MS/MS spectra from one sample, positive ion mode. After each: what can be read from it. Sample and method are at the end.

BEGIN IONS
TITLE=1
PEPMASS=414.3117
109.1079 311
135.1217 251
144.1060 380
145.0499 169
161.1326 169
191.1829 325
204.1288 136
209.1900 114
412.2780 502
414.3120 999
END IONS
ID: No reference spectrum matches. No formula scored well. Low-mass fragments fit 161.1326 C12H17+. Retention time: 5.1 min.

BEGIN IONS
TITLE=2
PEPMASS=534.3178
104.1109 173
125.0047 140
135.1205 29
140.0725 93
184.0761 999 C12H10NO+
185.0757 68
381.3186 31
518.3129 40
532.3843 23
534.3167 45 C26H49NO8P+ precursor
END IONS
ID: Ion formula C26H49NO8P+; adduct and structure open. A better scan would help confirm this. Retention time: 5.1 min.

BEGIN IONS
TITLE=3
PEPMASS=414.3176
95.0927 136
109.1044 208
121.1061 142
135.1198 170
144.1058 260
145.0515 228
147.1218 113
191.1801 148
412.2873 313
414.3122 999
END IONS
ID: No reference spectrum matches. No formula scored well. Retention time: 5.2 min.

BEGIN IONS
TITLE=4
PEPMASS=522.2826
148.0072 999 C4H6NO3S+
149.0079 71
150.0034 104 C3H4NO6+
184.0775 172
213.1735 66
253.1903 75
255.2084 140
486.2664 674
487.2573 183
504.2681 95
END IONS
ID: Likely Taurochenodeoxycholic acid, CC(CCC(=O)NCCS(=O)(=O)O)C1CCC2C3C(O)CC4CC(O)CCC4(C)C3CCC12C or a close isomer (C26H45NO6S, [M+Na]+). Retention time: 5.2 min.
Chance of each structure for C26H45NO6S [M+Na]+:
Taurochenodeoxycholic acid, CC(CCC(=O)NCCS(=O)(=O)O)C1CCC2C3C(O)CC4CC(O)CCC4(C)C3CCC12C: 37%
Taurodeoxycholic acid, CC(CCC(=O)NCCS(=O)(=O)O)C1CCC2C3CCC4CC(O)CCC4(C)C3CC(O)C12C: 9%
other: 54%

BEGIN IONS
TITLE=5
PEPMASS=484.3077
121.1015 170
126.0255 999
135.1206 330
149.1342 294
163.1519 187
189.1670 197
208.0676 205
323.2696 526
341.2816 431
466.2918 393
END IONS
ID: Ion formula C26H46NO5S+; adduct and structure open. A better scan would help confirm this. Retention time: 5.3 min.

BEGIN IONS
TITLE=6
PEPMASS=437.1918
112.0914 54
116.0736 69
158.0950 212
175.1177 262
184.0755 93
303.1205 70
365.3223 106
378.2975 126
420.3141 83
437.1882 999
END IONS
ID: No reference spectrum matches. No formula scored well. Retention time: 5.4 min.

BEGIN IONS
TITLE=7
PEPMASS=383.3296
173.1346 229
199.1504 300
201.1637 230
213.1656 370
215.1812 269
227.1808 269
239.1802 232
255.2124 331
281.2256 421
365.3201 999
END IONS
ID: Ion formula C27H43O+; adduct and structure open. A better scan would help confirm this. Retention time: 5.4 min.

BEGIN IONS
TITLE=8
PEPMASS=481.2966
107.0901 284
145.1049 371 C8H17S+
147.1170 557 C11H15+
159.1195 541 C9H19S+
173.1345 341 C10H21S+
215.1808 321
255.2109 296 C19H27+
257.2238 322 C19H29+
365.3188 999
383.3265 548
END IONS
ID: Ion C27H45O5S+, likely [M+H-2H2O]+ of C27H48O7S; structure open. Likely class: Steroids and steroid derivatives. Retention time: 5.4 min.

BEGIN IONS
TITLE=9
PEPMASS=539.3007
126.0278 68
159.1213 45
184.0733 122
201.1646 94 C15H21+
215.1847 44
441.3331 999 C27H46NaO3+ loss of H2O4S
442.3297 246
459.3390 159
504.3283 43
506.3271 93
END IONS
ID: Ion C27H48NaO7S+, likely [M+Na]+ of C27H48O7S; structure open. Retention time: 5.4 min.

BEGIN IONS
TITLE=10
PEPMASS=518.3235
104.0913 56
104.1119 244
125.0071 45
184.0758 999 C12H10NO+
185.0763 73
229.1634 48
258.1094 66 C8H21NO6P+
449.2619 49 C22H42O7P+ loss of C4H7N
457.2188 86
518.3266 100 C26H49NO7P+ precursor
END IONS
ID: A weak lead: LPC 18:3, C26H48NO7P, [M+H]+. Retention time: 5.5 min.

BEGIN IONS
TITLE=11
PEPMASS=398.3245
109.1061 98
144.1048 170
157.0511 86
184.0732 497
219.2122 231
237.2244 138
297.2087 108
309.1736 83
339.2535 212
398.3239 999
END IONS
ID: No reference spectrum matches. No formula scored well. Neutral losses: C3H9N to 339.2535. Retention time: 5.6 min.

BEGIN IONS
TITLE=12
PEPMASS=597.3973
141.0206 318
203.1821 253
215.1804 292 C16H23+
229.1974 154
255.2108 212 C19H27+
257.2270 125 C19H29+
283.2452 128
367.3341 999 C27H43+
368.3385 332
385.3413 127
END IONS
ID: Ion C33H57O9+, likely [M+H]+ of C33H56O9; structure open. A better scan would help confirm this. Retention time: 5.6 min.

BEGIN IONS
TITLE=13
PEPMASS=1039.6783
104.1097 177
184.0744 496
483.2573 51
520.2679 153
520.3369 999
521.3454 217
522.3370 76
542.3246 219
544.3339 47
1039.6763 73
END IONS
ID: Tentative composition C52H101N2O14P2+. Much of the strong signal is not assigned to this ion. Retention time: 5.7 min.

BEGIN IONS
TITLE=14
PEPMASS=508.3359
104.1099 112
121.1078 57
125.0064 107
140.0626 123
140.0755 155
184.0755 999 C12H10NO+
185.0784 79
223.0088 54
490.2865 74
508.3382 60 C25H51NO7P+ precursor
END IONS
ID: Likely the lipid LPC 17:1 (C25H50NO7P, [M+H]+). Retention time: 5.8 min.

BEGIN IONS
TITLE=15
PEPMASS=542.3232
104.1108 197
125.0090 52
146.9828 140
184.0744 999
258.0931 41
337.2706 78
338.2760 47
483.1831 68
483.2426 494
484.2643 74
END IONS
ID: Tentative composition C26H50NNaO7P+. A better scan would help confirm this. Retention time: 5.8 min.

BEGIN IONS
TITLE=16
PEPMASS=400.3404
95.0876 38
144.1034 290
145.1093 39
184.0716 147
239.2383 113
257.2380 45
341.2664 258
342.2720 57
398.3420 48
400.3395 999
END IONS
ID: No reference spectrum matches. No formula scored well. Neutral losses: C3H9N to 341.2664. Retention time: 5.9 min.

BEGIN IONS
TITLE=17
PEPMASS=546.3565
104.1104 208
125.0090 63
142.9364 102
146.9876 151
184.0750 999 C12H10NO+
185.0806 76
208.0034 42
339.2819 138
485.2592 67
544.2703 57
END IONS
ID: Ion C28H53NO7P+, likely [M+H]+ of C28H52NO7P; structure open. Retention time: 6.0 min.

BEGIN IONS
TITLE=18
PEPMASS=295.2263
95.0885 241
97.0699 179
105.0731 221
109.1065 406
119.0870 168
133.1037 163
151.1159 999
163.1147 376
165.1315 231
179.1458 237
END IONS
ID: Ion formula C18H31O3+; adduct and structure open. Much of the strong signal is not assigned to this ion. Retention time: 6.2 min.

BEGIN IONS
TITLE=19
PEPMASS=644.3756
170.0854 132
184.0761 140 C12H10NO+
188.0962 490
206.1028 127 C8H16NO5+
294.0751 113
317.1963 103 C16H29O6+
341.3019 999 C21H41O3+
342.3029 245
542.3258 117 C28H49NO7P+ loss of CH10O5
560.3441 111
END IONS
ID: Ion C29H59NO12P+, likely [M+H]+ of C29H58NO12P; structure open. Retention time: 6.2 min.
Chance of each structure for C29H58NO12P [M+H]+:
CCCCCCCCCCCCCCCCCC(=O)OCC(O)COP(=O)(O)OCCNCC1(O)OCC(O)C(O)C1O: 31%
CCCCCCCCCCCCCCCCCC(=O)OC(CO)COP(=O)(O)OCCNCC1(O)OCC(O)C(O)C1O: 17%
other: 52%

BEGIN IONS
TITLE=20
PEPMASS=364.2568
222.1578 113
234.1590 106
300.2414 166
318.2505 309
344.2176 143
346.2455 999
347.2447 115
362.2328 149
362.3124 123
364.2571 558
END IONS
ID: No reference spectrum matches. Candidate ion formulas, none certain: C18H35N3NaO3+ 0.09. Neutral losses: H2O to 346.2455, CH2O2 to 318.2505, CH2O2 + H2O to 300.2414. Retention time: 6.2 min.

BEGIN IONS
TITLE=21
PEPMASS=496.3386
104.1106 156
125.0066 57
184.0756 999 C12H10NO+
185.0768 90
313.2662 39
321.2539 56 C17H38O3P+ loss of C7H13NO4
493.2329 56
493.3100 339
494.3129 216
496.3413 97 C24H51NO7P+ precursor
END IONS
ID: Ion formula C24H51NO7P+; adduct and structure open. A better scan would help confirm this. Retention time: 6.2 min.

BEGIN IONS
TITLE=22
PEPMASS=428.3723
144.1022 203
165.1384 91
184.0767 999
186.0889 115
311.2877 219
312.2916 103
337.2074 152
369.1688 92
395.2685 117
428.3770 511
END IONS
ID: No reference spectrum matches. Candidate ion formulas, none certain: C25H50NO4+ 0.34. Low-mass fragments fit 165.1384 C10H17N2+. Retention time: 6.3 min.

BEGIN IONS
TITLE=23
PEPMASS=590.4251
121.0690 393
133.0882 344
147.0828 127
149.0986 127
165.0933 293
209.1188 184
247.2063 999 C17H27O+
248.2103 274
291.2321 676 C19H31O2+
292.2339 180
END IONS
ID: Ion formula C31H60NO9+; adduct and structure open. A better scan would help confirm this. Retention time: 6.5 min.

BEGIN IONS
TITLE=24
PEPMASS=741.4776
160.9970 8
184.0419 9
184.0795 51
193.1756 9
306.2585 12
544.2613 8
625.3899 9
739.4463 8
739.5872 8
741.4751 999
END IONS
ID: Tentative composition C38H70NaO12+. This ion alone may not settle the call. Retention time: 6.6 min.

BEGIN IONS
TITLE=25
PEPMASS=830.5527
184.0753 664 C12H10NO+
486.2778 75
647.4858 999
648.4884 386
649.4615 102 C36H66NaO8+ loss of C6H16NO3P
649.5004 112
771.4731 635 C39H73NaO11P+ loss of C3H9N
772.4745 327 C38H72NNaO11P+ loss of C4H10
773.4187 69
830.5466 508 C42H82NNaO11P+ precursor
END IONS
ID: Likely the lipid PC 34:1;O3 (C42H82NO11P, [M+Na]+). Retention time: 6.7 min.

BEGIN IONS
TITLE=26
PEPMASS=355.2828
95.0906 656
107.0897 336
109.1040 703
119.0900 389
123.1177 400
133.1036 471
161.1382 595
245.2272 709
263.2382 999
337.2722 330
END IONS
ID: Ion C21H39O4+, likely [M+H]+ of C21H38O4; structure open. Much of the strong signal is not assigned to this ion. Retention time: 6.8 min.

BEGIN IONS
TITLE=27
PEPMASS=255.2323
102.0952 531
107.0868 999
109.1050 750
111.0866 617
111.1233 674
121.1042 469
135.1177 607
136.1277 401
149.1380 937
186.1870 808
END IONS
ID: Tentative composition C16H31O2+. Much of the strong signal is not assigned to this ion. Retention time: 7.0 min.

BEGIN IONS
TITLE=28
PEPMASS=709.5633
184.0770 896
185.0788 238
186.0824 136
275.2081 84
353.2585 546
354.2675 197
379.2779 999
380.2898 154 C19H43NO4P+
707.4556 87
707.5261 79
END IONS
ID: A weak lead: SM 36:3;O2, C41H79N2O6P, [M+H-H2O]+. Retention time: 7.2 min.

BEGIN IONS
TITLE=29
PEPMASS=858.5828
184.0727 308 C5H15NO4P+
379.2767 50
675.5098 999 C41H72O5P+ loss of C5H13NO6
676.4415 90
676.5183 409
677.5192 102
799.5095 670 C43H76O11P+ loss of C3H9N
800.5118 278
801.5126 102
858.5820 515 C46H85NO11P+ precursor
END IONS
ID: Ion C46H85NO11P+, likely [M+H]+ of C46H84NO11P; structure open. A better scan would help confirm this. Retention time: 7.3 min.

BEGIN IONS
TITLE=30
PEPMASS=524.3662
104.1135 97
125.0031 63
147.9972 68
170.0764 63
184.0750 999 C12H10NO+
185.0766 88
241.0719 114
341.3038 114 C21H41O3+ loss of C5H14NO4P
486.2484 95
524.3618 70
END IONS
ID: Tentative composition C26H55NO7P+. Likely class: Glycerophospholipids. A better scan would help confirm this. Retention time: 7.3 min.

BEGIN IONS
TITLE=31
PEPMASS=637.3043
147.1187 137
337.0221 642
338.0164 78
393.0858 537 C15H23O8P2+
469.1167 111 C21H27O8P2+ loss of C12H24
525.1797 501 C25H35O8P2+ loss of C8H16
526.1803 144
581.2428 999 C29H43O8P2+ loss of C4H8
582.2420 301
637.3068 244 C33H51O8P2+ precursor
END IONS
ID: Tentative composition C33H51O8P2+. Retention time: 7.5 min.
Chance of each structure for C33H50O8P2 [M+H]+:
CC(C)(C)c1ccc(OP2(=O)OCC3(CO2)COP(=O)(Oc2ccc(C(C)(C)C)cc2C(C)(C)C)OC3)c(C(C)(C)C)c1: 47%
other: 53%

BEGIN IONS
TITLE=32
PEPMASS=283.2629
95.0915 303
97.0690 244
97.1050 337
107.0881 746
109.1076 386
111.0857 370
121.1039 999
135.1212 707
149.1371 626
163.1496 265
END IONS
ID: Tentative composition C18H35O2+. A better scan would help confirm this. Much of the strong signal is not assigned to this ion. Retention time: 7.6 min.

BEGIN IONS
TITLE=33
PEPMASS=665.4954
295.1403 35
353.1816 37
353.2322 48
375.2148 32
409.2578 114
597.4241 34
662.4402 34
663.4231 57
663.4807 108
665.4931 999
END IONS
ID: Tentative composition C37H70NaO8+. A better scan would help confirm this. Retention time: 8.0 min.

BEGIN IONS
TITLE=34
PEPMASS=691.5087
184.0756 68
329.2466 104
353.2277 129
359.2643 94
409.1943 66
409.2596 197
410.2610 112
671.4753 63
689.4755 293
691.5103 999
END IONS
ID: Tentative composition C39H72NaO8+. A better scan would help confirm this. Retention time: 8.0 min.

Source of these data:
Source given for the study: animalia
Instrument: maXis
Preparation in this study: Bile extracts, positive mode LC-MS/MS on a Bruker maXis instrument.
Material: bile
Method: positive mode LC-MS/MS, maXis
Data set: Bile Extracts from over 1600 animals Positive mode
